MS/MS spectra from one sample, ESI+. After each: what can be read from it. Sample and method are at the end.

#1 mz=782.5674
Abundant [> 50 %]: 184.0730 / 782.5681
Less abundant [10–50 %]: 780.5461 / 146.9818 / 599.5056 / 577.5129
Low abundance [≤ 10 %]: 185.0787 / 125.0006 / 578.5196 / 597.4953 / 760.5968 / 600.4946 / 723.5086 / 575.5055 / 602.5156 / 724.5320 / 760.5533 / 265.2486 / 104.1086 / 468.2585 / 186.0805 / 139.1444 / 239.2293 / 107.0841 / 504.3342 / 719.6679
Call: Best ion formula, uncertain: C44H81NO8P+. Class: Glycerophospholipids. Estimated probability 0.70. Eluted at 46.2 min.
Peak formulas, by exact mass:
- 782.5681 precursor
- 599.5056 C39H67O4+
- 125.0006 C2H6O4P+

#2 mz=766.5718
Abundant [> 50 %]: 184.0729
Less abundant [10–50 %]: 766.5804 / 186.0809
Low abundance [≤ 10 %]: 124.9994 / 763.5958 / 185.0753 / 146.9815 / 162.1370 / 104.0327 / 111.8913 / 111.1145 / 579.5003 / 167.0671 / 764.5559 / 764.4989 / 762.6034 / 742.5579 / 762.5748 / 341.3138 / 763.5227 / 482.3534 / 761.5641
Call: Best ion formula, uncertain: C44H81NO7P+. A better scan would help confirm this. Estimated probability 0.65. Eluted at 46.3 min.
Peak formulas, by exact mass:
- 766.5804 precursor
- 124.9994 C2H6O4P+
- 104.0327 C3H6NO3+

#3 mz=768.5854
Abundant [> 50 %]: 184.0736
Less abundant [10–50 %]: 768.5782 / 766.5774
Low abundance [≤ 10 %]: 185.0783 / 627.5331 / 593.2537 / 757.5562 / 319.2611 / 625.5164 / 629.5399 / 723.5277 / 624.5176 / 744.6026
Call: Probably PC O-36:4, C44H82NO7P, as [M+H]+. A better scan would help confirm this. Estimated probability 0.74. Eluted at 46.5 min.

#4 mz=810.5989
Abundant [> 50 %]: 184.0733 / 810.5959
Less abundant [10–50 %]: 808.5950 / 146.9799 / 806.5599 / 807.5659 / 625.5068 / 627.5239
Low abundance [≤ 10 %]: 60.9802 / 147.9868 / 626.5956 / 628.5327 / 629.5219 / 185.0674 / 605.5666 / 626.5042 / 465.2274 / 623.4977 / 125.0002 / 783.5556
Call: Likely formula C46H84NO8P ([M+H]+, ion C46H85NO8P+). Class: Glycerophospholipids. A better scan would help confirm this. Estimated probability 0.91. Eluted at 46.6 min.
Peak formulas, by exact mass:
- 810.5959 precursor
- 628.5327 C40H70NO4+
- 623.4977 C34H72O7P+
- 125.0002 C2H6O4P+

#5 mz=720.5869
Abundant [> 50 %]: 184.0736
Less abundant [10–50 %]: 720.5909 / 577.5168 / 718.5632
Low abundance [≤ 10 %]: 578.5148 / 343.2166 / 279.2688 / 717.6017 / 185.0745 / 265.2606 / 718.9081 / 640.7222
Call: Probably PC O-32:0, C40H82NO7P, as [M+H]+. Estimated probability 0.86. Eluted at 46.6 min.
Peak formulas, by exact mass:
- 720.5909 precursor
- 279.2688 C19H35O+

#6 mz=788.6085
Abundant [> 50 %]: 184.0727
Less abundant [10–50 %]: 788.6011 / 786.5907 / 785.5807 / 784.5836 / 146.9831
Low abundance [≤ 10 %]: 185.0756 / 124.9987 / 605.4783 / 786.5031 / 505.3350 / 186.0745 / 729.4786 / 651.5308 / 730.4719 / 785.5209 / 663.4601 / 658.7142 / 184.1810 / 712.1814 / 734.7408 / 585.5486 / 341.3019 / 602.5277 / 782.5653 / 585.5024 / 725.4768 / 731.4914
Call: Likely formula C44H86NO8P ([M+H]+, ion C44H87NO8P+). Class: Glycerophospholipids. Estimated probability 0.75. Eluted at 46.8 min.
Peak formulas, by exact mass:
- 505.3350 C26H50O7P+
- 146.9831 C4H4O4P+
- 124.9987 C2H6O4P+

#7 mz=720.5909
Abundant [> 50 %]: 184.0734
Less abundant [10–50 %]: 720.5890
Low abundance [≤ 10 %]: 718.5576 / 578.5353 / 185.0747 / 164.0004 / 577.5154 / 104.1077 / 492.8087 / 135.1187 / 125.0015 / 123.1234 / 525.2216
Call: Probably PC O-32:0, C40H82NO7P, as [M+H]+. Estimated probability 0.89. Eluted at 47.2 min.

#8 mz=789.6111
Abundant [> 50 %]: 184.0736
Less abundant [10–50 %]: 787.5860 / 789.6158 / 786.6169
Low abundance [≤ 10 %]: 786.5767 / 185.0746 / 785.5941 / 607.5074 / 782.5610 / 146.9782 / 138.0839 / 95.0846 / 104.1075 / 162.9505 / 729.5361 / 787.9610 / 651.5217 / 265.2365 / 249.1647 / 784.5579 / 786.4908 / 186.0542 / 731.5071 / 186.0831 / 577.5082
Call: Best ion formula, uncertain: C43H86N2O8P+. Eluted at 47.3 min.

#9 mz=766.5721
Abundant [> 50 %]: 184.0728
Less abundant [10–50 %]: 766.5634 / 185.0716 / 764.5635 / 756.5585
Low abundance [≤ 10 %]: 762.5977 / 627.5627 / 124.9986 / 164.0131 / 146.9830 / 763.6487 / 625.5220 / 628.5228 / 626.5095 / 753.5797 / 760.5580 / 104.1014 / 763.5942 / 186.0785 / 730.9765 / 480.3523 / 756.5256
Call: Best ion formula, uncertain: C44H81NO7P+. Class: Glycerophospholipids. Estimated probability 0.87. Eluted at 47.4 min.
Peak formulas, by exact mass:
- 146.9830 C4H4O4P+
- 124.9986 C2H6O4P+

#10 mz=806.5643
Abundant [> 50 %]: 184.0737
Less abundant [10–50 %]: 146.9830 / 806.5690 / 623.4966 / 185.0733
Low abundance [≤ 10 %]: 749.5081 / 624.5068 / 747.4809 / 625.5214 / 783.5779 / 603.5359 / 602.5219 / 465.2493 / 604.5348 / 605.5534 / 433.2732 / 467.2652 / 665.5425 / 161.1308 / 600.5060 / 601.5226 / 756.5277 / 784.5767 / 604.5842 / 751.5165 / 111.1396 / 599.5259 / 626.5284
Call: Best ion formula, uncertain: C46H81NO8P+. Class: Glycerophospholipids. Estimated probability 0.90. Eluted at 47.7 min.
Peak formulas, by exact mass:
- 806.5690 precursor
- 756.5277 C45H75NO6P+ loss of CH6O2
- 749.5081 C43H74O8P+ loss of C3H7N
- 605.5534 C39H73O4+
- 603.5359 C39H71O4+
- 601.5226 C39H69O4+
- 161.1308 C12H17+
- 146.9830 C4H4O4P+

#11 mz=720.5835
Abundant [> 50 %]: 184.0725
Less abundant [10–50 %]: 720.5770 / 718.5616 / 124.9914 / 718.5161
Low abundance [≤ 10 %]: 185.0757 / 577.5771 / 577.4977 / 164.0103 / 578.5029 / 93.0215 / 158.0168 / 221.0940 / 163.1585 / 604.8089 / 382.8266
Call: Tentatively the lipid PC O-32:0 (C40H83NO7P, [M]+). Estimated probability 0.53. Eluted at 47.7 min.
Peak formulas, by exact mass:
- 164.0103 C4H7NO4P+

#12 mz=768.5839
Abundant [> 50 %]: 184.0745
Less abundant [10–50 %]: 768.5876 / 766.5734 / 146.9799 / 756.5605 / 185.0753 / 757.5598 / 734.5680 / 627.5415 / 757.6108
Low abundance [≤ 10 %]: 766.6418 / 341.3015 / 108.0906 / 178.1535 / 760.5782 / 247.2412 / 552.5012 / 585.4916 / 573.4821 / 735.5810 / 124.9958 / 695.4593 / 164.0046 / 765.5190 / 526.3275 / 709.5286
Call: Probably PC O-36:4, C44H82NO7P, as [M+H]+. Estimated probability 0.75. Eluted at 47.8 min.
Peak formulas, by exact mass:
- 768.5876 precursor
- 585.4916 C38H65O4+
- 552.5012 C34H66NO4+
- 526.3275 C28H49NO6P+
- 341.3015 C21H41O3+
- 247.2412 C18H31+

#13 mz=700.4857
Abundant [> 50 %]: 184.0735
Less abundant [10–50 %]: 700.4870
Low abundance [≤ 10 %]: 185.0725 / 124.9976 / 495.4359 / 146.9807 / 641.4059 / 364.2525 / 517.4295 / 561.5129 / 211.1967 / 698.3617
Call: Likely formula C38H70NO8P ([M+H]+, ion C38H71NO8P+). Class: Glycerophospholipids. A better scan would help confirm this. Estimated probability 0.89. Eluted at 49.0 min.

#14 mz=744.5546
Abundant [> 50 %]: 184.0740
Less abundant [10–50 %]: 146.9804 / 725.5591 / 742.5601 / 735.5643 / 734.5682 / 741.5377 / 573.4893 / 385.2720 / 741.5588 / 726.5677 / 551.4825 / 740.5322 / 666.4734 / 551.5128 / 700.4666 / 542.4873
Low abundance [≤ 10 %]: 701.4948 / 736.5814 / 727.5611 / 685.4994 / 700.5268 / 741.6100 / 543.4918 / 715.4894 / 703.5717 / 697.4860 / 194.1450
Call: Best ion formula, uncertain: C41H79NO8P+. Eluted at 49.0 min.

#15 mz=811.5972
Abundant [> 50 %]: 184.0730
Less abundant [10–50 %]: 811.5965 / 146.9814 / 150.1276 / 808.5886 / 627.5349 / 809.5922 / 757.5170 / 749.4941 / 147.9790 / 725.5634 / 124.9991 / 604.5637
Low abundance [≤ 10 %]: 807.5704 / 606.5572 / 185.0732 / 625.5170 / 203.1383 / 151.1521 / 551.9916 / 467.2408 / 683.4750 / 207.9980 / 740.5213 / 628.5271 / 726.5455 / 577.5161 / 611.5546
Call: Tentatively the lipid PC 38:4 (C46H84NO8P, [M+H]+). What was isolated is the M+1 isotope of that ion. Estimated probability 0.67. Eluted at 49.5 min.

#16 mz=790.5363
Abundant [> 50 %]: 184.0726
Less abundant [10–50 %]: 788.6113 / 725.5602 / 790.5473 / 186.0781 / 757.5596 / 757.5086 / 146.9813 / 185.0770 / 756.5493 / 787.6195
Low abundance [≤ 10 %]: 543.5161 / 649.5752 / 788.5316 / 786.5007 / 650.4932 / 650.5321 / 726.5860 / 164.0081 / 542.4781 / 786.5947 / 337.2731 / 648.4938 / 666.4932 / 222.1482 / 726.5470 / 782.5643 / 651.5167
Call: Likely formula C45H76NO8P ([M+H]+, ion C45H77NO8P+). Eluted at 50.0 min.

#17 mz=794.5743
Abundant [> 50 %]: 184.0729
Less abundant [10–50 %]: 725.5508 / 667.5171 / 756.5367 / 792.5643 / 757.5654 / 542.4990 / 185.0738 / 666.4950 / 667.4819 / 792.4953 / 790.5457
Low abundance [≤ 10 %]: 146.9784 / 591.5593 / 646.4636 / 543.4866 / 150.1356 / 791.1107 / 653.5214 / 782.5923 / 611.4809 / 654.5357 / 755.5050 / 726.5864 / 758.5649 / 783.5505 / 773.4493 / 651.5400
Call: Best ion formula, uncertain: C45H81NO8P+. Estimated probability 0.58. Eluted at 50.1 min.
Peak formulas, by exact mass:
- 725.5508 C42H78O7P+ loss of C3H3NO
- 667.4819 C42H68O4P+

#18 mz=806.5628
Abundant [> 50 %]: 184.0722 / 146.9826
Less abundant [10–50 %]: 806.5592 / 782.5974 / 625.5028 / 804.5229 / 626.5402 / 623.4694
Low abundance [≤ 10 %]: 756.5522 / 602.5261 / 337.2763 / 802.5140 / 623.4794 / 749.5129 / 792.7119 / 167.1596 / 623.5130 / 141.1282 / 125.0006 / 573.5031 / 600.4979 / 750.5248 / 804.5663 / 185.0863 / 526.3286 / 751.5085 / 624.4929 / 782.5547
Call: Likely formula C46H80NO8P ([M+H]+, ion C46H81NO8P+). Class: Glycerophospholipids. Estimated probability 0.75. Eluted at 50.1 min.
Peak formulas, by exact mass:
- 756.5522 C42H79NO8P+ loss of C4H2
- 749.5129 C43H74O8P+ loss of C3H7N
- 526.3286 C28H49NO6P+
- 337.2763 C21H37O3+
- 146.9826 C4H4O4P+
- 141.1282 C9H17O+
- 125.0006 C2H6O4P+

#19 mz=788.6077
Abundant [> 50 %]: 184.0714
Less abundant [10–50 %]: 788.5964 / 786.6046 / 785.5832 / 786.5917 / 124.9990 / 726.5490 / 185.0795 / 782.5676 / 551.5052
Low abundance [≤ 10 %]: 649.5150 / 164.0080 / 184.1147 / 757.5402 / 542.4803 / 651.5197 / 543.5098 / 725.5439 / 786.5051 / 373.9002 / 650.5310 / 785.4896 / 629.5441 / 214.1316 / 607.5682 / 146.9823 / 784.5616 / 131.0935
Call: Best ion formula, uncertain: C44H87NO8P+. Estimated probability 0.58. Eluted at 50.1 min.
Peak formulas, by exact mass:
- 726.5490 C41H77NO7P+ loss of C3H10O
- 725.5439 C42H78O7P+ loss of C2H9NO
- 649.5150 C36H74O7P+
- 607.5682 C39H75O4+
- 551.5052 C35H67O4+
- 543.5098 C37H67O2+
- 542.4803 C32H64NO5+
- 185.0795 C9H13O4+
- 124.9990 C2H6O4P+

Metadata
Organism or sample type: Homo sapiens
Acquired on: maXis
Study design: Metabolomics of human cystic fibrosis lung tissue samples analysed by mass spectrometry.
Material: lung tissue
Method: maXis instrument
Clinical group: cystic fibrosis
Study: CysticFibrosis LungTissue
